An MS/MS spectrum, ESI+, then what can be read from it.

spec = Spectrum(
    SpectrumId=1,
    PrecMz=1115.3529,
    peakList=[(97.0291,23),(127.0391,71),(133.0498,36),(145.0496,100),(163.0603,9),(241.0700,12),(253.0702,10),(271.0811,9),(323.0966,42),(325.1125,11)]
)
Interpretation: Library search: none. No confident formula. Fragments with one fitting formula: 97.0291 C5H5O2+. It comes off at 202 s.

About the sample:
Organism or sample type: Nostoc punctiforme
Mass spectrometer: Q Exactive
Preparation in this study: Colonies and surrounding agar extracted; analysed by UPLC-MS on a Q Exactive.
Genotype: wild type
Strain: ATCC 29133 (PCC 73102)
Study: Nostoc punctiforme ATCC 29133
